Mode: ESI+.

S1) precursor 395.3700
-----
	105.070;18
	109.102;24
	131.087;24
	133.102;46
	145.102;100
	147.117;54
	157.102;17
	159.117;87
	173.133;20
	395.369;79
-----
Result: Best ion formula, uncertain: C29H47+. Likely class: Steroids and steroid derivatives. RT = 587 s.
Possible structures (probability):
Ikshusterol, CCC(CCC(C)C1CCC2C3C(O)C=C4CC(O)CCC4(C)C3CCC12C)C(C)C as [M+H-2H2O]+ 0.19
Stigmast-4-ene-3,6-diol, CCC(CCC(C)C1CCC2C3CC(O)C4=CC(O)CCC4(C)C3CCC12C)C(C)C as [M+H-2H2O]+ 0.04
CCC(CCC(C)C1CCC2C3C=CC4=CC=CCC4(C)C3CCC12C)C(C)C as [M+H]+ 0.04
something else 0.73
Annotated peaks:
m/z 395.369 C29H47+ precursor
m/z 173.133 C13H17+
m/z 159.117 C12H15+
m/z 157.102 C12H13+
m/z 147.117 C11H15+
m/z 145.102 C11H13+
m/z 133.102 C10H13+
m/z 131.087 C10H11+
m/z 109.102 C8H13+
m/z 105.070 C8H9+

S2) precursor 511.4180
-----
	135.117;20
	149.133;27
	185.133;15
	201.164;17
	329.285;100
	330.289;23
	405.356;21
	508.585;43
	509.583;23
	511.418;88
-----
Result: Fragments with one fitting formula: 149.133 C11H17+. No formula scored well. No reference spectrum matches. RT = 618 s

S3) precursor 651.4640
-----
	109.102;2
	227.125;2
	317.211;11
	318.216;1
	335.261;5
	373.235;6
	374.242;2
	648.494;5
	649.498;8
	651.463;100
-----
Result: Best ion formula, uncertain: C39H64NaO6+. RT = 618 s.
Annotated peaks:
m/z 651.463 C39H64NaO6+ precursor
m/z 335.261 C21H35O3+
m/z 109.102 C8H13+

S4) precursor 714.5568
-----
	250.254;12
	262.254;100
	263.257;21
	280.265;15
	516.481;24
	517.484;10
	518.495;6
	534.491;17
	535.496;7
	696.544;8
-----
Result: Tentatively the lipid HexCer 34:2;O3 (C40H75NO9, [M+H]+). RT = 598 s.
Annotated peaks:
m/z 696.544 C40H74NO8+ loss of H2O
m/z 534.491 C34H64NO3+ loss of C6H12O6
m/z 518.495 C34H64NO2+ loss of C6H12O7
m/z 516.481 C34H62NO2+ loss of C6H14O7
m/z 280.265 C18H34NO+
m/z 262.254 C18H32N+
m/z 250.254 C17H32N+

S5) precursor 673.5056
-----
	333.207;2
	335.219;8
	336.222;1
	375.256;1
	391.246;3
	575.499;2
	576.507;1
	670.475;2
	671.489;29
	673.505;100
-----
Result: Best ion formula, uncertain: C39H70NaO7+. A better scan would help confirm this. RT = 613 s

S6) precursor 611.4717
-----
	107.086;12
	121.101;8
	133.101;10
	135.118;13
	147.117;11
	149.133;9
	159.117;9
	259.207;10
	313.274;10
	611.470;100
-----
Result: Best ion formula, uncertain: C39H63O5+. RT = 616 s.
Annotated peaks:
m/z 611.470 C39H63O5+ precursor
m/z 313.274 C19H37O3+
m/z 259.207 C18H27O+
m/z 159.117 C12H15+
m/z 149.133 C11H17+
m/z 147.117 C11H15+
m/z 135.118 C10H15+
m/z 133.101 C10H13+
m/z 121.101 C9H13+
m/z 107.086 C8H11+

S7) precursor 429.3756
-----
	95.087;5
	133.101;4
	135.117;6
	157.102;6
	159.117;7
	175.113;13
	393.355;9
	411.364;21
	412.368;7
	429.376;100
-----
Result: Tentatively CCC(CCC(C)C1CCC2C3C(=O)C=C4CC(O)CCC4(C)C3CCC12C)C(C)C or a related isomer (C29H48O2, [M+H]+). Likely class: Steroids and steroid derivatives. RT = 598 s.
Possible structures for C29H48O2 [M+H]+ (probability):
CCC(CCC(C)C1CCC2C3C(=O)C=C4CC(O)CCC4(C)C3CCC12C)C(C)C 0.24
6alpha-hydroxystigmast-4-en-3-one, CCC(CCC(C)C1CCC2C3CC(O)C4=CC(=O)CCC4(C)C3CCC12C)C(C)C 0.10
CCC(CCC(C)C1CCC2C3C(C=O)=C4CC(O)CCC4(C)C3CCC12C)C(C)C 0.05
something else 0.61
Annotated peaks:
m/z 429.376 C29H49O2+ precursor
m/z 411.364 C29H47O+ loss of H2O
m/z 393.355 C29H45+ loss of 2 H2O
m/z 175.113 C12H15O+
m/z 159.117 C12H15+
m/z 157.102 C12H13+
m/z 135.117 C10H15+
m/z 133.101 C10H13+
m/z 95.087 C7H11+

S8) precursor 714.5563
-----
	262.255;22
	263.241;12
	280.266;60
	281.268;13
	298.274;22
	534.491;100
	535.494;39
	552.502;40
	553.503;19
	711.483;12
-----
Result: C40H76NO9+; most likely C40H75NO9 as [M+H]+. No structure assigned. Likely class: Sphingolipids. RT = 548 s.
Annotated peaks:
m/z 552.502 C34H66NO4+ loss of C6H10O5
m/z 534.491 C34H64NO3+ loss of C6H12O6
m/z 298.274 C18H36NO2+
m/z 280.266 C18H34NO+
m/z 262.255 C18H32N+

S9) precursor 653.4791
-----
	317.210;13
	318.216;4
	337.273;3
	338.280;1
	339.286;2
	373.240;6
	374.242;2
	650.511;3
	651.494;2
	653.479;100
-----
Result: Best ion formula, uncertain: C39H66NaO6+. RT = 635 s.
Annotated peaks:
m/z 653.479 C39H66NaO6+ precursor
m/z 373.240 C23H33O4+

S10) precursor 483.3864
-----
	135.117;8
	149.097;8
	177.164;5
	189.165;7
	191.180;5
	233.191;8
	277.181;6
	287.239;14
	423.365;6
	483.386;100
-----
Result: Tentatively CC(=O)OC1CCC2(C)C(CCC3(C)C2C(=O)C=C2C4C(C)C(C)CCC4(C)CCC23C)C1(C)C or a related isomer (C32H50O3, [M+H]+). Likely class: Prenol lipids. RT = 614 s.
Possible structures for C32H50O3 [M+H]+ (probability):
CC(=O)OC1CCC2(C)C(CCC3(C)C2C(=O)C=C2C4C(C)C(C)CCC4(C)CCC23C)C1(C)C 0.17
CC(=O)OC1CCC2(C)C(CCC3(C)C2C(=O)C=C2C4CC(C)(C)CCC4(C)CCC23C)C1(C)C 0.09
CC(=O)OC1CCC2(C)C3=CC(=O)C4C5CC(C)(C)CCC5(C)CCC4(C)C3(C)CCC2C1(C)C 0.04
CC(=O)OC1CCC2(C)C(CCC3(C)C2C(=O)C=C2C4C(C(C)C)CCC4(C)CCC23C)C1(C)C 0.04
something else 0.66
Annotated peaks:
m/z 483.386 C32H51O3+ precursor
m/z 423.365 C30H47O+ loss of C2H4O2
m/z 287.239 C20H31O+ loss of C12H20O2
m/z 277.181 C17H25O3+
m/z 233.191 C16H25O+
m/z 191.180 C14H23+
m/z 189.165 C14H21+
m/z 177.164 C13H21+
m/z 149.097 C10H13O+
m/z 135.117 C10H15+

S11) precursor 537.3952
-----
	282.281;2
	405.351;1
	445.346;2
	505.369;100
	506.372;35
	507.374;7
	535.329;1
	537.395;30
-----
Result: Best ion formula, uncertain: C33H54NaO4+. RT = 640 s.
Annotated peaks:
m/z 537.395 C33H54NaO4+ precursor
m/z 505.369 C32H50NaO3+ loss of CH4O

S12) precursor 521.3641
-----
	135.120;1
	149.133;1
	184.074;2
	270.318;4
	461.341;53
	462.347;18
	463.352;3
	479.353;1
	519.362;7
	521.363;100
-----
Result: C32H50NaO4+; most likely C32H50O4 as [M+Na]+. No structure assigned. RT = 570 s

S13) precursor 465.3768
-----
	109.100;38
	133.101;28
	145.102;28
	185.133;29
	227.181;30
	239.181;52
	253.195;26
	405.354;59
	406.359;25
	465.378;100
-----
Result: Best ion formula, uncertain: C32H49O2+. A better scan would help confirm this. RT = 595 s.
Annotated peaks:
m/z 465.378 C32H49O2+ precursor
m/z 405.354 C30H45+ loss of C2H4O2
m/z 253.195 C19H25+
m/z 239.181 C18H23+
m/z 227.181 C17H23+
m/z 185.133 C14H17+
m/z 145.102 C11H13+
m/z 133.101 C10H13+
m/z 109.100 C8H13+

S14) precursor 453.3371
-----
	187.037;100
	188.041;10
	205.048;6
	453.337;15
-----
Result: Best ion formula, uncertain: C28H46NaO3+. Another ion of the same compound would help confirm this. RT = 642 s

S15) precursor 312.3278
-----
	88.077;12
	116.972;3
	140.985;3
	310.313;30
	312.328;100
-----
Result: The ion is C20H42NO+. A better scan would help confirm this. RT = 567 s

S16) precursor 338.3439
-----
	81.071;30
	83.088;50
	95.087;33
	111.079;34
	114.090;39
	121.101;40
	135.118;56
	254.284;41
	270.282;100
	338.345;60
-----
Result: C22H44NO+; most likely C22H43NO as [M+H]+. No structure assigned. RT = 590 s.
Annotated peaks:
m/z 338.345 C22H44NO+ precursor
m/z 270.282 C17H36NO+ loss of C5H8
m/z 254.284 C17H36N+ loss of C5H8O
m/z 135.118 C10H15+
m/z 121.101 C9H13+
m/z 114.090 C6H12NO+
m/z 111.079 C7H11O+
m/z 95.087 C7H11+
m/z 81.071 C6H9+

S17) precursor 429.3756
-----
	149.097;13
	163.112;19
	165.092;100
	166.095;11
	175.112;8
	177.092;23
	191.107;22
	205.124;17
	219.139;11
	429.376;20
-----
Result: The ion is C29H49O2+. Likely class: Prenol lipids. A better scan would help confirm this. RT = 635 s.
Possible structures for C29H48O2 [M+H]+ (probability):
C=C(C)CCCC(C)CCCC(C)CCCC1(C)CCc2c(C)c(O)c(C)c(C)c2O1 0.30
C=C(C)C(CCC(C)CCCC(C)C)CCC1(C)CCc2c(C)c(O)c(C)c(C)c2O1 0.03
something else 0.67
Annotated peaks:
m/z 429.376 C29H49O2+ precursor
m/z 219.139 C14H19O2+
m/z 205.124 C13H17O2+
m/z 191.107 C12H15O2+
m/z 177.092 C11H13O2+
m/z 175.112 C12H15O+
m/z 165.092 C10H13O2+
m/z 163.112 C11H15O+
m/z 149.097 C10H13O+

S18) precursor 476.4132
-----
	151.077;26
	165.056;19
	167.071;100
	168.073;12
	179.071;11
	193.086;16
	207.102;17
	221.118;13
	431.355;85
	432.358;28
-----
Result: Precursor loses C2H7N to 431.355. Candidate ion formulas, none certain: C30H54NO3+ 0.46; C27H58NO3S+ 0.44. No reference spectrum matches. RT = 643 s

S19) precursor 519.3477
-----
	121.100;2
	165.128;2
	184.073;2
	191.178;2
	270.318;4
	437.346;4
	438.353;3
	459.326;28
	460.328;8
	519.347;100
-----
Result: Precursor loses C2H4O2 to 459.326. No formula scored well. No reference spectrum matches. RT = 565 s

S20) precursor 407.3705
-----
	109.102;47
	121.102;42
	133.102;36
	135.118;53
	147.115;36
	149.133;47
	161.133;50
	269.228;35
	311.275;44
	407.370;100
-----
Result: The ion is C30H47+. A better scan would help confirm this. RT = 629 s.
Annotated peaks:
m/z 407.370 C30H47+ precursor
m/z 311.275 C23H35+ loss of C7H12
m/z 269.228 C20H29+ loss of C10H18
m/z 161.133 C12H17+
m/z 149.133 C11H17+
m/z 135.118 C10H15+
m/z 133.102 C10H13+
m/z 121.102 C9H13+
m/z 109.102 C8H13+

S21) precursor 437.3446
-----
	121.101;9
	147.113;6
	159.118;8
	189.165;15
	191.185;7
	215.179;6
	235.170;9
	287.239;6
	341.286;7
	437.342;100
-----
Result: Best ion formula, uncertain: C30H45O2+. RT = 565 s.
Annotated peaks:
m/z 437.342 C30H45O2+ precursor
m/z 341.286 C24H37O+ loss of C6H8O
m/z 287.239 C20H31O+ loss of C10H14O
m/z 235.170 C15H23O2+
m/z 215.179 C16H23+
m/z 189.165 C14H21+
m/z 159.118 C12H15+
m/z 121.101 C9H13+

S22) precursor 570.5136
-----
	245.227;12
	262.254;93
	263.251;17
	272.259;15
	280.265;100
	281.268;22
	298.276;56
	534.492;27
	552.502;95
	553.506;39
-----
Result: C34H68NO5+; most likely C34H67NO5 as [M+H]+. No structure assigned. RT = 619 s.
Annotated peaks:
m/z 552.502 C34H66NO4+ loss of H2O
m/z 534.492 C34H64NO3+ loss of 2 H2O
m/z 298.276 C18H36NO2+
m/z 280.265 C18H34NO+
m/z 272.259 C16H34NO2+
m/z 262.254 C18H32N+
m/z 245.227 C18H29+

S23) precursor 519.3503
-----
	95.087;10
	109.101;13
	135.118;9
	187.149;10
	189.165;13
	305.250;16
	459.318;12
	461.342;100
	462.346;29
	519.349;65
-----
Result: Fragments with one fitting formula: 135.118 C10H15+, 95.087 C7H11+. No formula scored well. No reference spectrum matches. RT = 568 s

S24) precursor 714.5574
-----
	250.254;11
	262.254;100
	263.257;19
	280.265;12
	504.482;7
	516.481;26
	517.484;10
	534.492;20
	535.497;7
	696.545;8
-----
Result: Tentatively the lipid HexCer 34:2;O3 (C40H75NO9, [M+H]+). RT = 600 s.
Annotated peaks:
m/z 696.545 C40H74NO8+ loss of H2O
m/z 534.492 C34H64NO3+ loss of C6H12O6
m/z 516.481 C34H62NO2+ loss of C6H14O7
m/z 504.482 C33H62NO2+
m/z 280.265 C18H34NO+
m/z 262.254 C18H32N+
m/z 250.254 C17H32N+

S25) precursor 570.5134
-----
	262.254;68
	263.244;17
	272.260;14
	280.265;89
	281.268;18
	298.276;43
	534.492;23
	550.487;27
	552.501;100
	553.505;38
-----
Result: C34H68NO5+; most likely C34H67NO5 as [M+H]+. No structure assigned. RT = 617 s.
Annotated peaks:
m/z 552.501 C34H66NO4+ loss of H2O
m/z 534.492 C34H64NO3+ loss of 2 H2O
m/z 298.276 C18H36NO2+
m/z 280.265 C18H34NO+
m/z 272.260 C16H34NO2+
m/z 262.254 C18H32N+

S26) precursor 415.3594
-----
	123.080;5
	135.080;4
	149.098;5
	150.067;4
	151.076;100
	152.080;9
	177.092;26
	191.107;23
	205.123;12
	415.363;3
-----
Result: Best ion formula, uncertain: C28H47O2+. Likely class: Prenol lipids. RT = 621 s.
Possible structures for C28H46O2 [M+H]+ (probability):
CC(C)=CCCC(C)CCCC(C)CCCC1(C)CCc2cc(O)c(C)c(C)c2O1 0.28
CC(C)=CCCC(C)CCCC(C)CCCC1(C)CCc2c(C)c(O)cc(C)c2O1 0.13
something else 0.59
Annotated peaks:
m/z 205.123 C13H17O2+
m/z 191.107 C12H15O2+
m/z 177.092 C11H13O2+
m/z 151.076 C9H11O2+
m/z 149.098 C10H13O+
m/z 135.080 C9H11O+
m/z 123.080 C8H11O+

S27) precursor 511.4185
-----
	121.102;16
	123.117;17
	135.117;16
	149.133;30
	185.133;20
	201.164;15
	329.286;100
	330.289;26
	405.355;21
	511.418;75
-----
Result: Candidate ion formulas, none certain: C34H55O3+ 0.16. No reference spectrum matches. RT = 622 s

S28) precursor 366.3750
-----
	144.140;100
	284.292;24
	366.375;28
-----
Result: The ion is C24H48NO+. A better scan would help confirm this. RT = 623 s.
Annotated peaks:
m/z 366.375 C24H48NO+ precursor
m/z 284.292 C18H38NO+ loss of C6H10
m/z 144.140 C8H18NO+

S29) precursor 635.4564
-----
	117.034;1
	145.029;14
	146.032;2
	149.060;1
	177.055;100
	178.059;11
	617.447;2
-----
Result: Tentatively COc1cc(C=CC(=O)OCCCCCCCCCCCCCCCCCCCCCCCC(=O)OCC(O)CO)ccc1O or a related isomer (C37H62O8, [M+H]+). Likely class: Cinnamic acids and derivatives. RT = 595 s.
Possible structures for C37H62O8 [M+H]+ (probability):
COc1cc(C=CC(=O)OCCCCCCCCCCCCCCCCCCCCCCCC(=O)OCC(O)CO)ccc1O 0.24
COc1cc(C=CC(=O)OCC(O)COC(=O)CCCCCCCCCCCCCCCCCCCCCCCO)ccc1O (in silico) 0.03
something else 0.73
Annotated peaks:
m/z 177.055 C10H9O3+
m/z 145.029 C9H5O2+

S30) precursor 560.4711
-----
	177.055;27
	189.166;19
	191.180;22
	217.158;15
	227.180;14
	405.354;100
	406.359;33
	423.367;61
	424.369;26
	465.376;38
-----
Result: No formula scored well. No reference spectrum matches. RT = 641 s

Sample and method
Source given for the study: food metagenome
Mass spectrometer: maXis
Sample metadata: method: C18 reverse phase, positive ESI, maXis Impact HD; material: food
Title: GFOP - Food - Plate1-26;28
